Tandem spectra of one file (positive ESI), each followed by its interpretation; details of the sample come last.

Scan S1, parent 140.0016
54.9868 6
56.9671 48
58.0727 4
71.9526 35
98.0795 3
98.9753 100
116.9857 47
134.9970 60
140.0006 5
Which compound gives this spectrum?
Likely inorganic or metal-containing ion. Estimated probability 0.80. tR 18.4 min.

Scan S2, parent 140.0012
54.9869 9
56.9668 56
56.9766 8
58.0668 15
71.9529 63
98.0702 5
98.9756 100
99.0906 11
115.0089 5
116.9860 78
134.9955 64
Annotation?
Likely inorganic or metal-containing ion. Estimated probability 0.80. tR 18.0 min.

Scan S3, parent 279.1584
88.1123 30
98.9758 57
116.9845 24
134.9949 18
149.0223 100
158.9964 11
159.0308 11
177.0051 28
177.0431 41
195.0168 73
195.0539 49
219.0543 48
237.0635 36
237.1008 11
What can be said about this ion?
Likely formula C16H22O4 ([M+H]+, ion C16H23O4+). Some main peaks are unassigned, so the spectrum may be mixed. tR 11.5 min.

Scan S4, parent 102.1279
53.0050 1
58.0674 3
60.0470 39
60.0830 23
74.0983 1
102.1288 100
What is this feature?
Ion formula probably C6H16N+. tR 11.4 min.

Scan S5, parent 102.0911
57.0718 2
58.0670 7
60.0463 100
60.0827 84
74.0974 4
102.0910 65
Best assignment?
Ion formula probably C5H12NO+. tR 13.5 min.

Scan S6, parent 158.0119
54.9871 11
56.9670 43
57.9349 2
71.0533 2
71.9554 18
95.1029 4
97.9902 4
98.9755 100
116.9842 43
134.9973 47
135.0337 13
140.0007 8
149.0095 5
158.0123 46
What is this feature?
Likely inorganic or metal-containing ion. Estimated probability 0.80. tR 18.0 min.

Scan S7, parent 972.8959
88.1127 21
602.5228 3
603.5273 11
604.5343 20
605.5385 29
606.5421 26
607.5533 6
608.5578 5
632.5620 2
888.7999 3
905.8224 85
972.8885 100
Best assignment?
Ion formula probably C62H118NO6+. tR 10.7 min.

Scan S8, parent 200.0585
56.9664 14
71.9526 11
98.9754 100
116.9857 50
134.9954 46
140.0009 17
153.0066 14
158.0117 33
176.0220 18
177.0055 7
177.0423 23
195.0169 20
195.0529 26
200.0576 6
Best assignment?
Likely calcium adduct ion: CaC7H14NO3+. Estimated probability 0.80. tR 18.3 min.

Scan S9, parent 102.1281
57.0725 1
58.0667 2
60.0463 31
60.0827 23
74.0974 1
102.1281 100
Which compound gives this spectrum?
Ion formula probably C6H16N+. tR 11.7 min.

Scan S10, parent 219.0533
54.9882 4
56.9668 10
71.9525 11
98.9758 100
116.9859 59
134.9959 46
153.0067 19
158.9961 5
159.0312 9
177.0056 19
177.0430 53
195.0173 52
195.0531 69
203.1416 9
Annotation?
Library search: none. Formula: undetermined. Mass differences fit C2H2O to 177.0430, C3H6 to 177.0056. tR 18.1 min.

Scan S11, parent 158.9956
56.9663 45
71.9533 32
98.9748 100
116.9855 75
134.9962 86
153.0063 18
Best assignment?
Likely inorganic or metal-containing ion. Estimated probability 0.80. tR 18.3 min.

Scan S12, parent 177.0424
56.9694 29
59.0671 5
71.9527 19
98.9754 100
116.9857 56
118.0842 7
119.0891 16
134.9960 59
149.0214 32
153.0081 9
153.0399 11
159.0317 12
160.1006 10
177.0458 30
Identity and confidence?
Likely metal adduct ion. A better scan would help confirm this. Estimated probability 0.66. tR 18.3 min.

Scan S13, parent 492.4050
102.1279 100 C6H16N+
397.3792 5
429.3696 8 C29H49O2+ (loss of CH5NO2)
475.2917 3
478.3867 30 C29H52NO4+ (loss of CH2)
492.4013 13 C30H54NO4+ precursor
Annotation?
Ion formula probably C30H54NO4+. Estimated probability 0.50. tR 11.3 min.

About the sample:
Sample origin: Mus musculus
Sample metadata: time: 10 months; material: plasma; treatment: maternal control diet plus BPA
Data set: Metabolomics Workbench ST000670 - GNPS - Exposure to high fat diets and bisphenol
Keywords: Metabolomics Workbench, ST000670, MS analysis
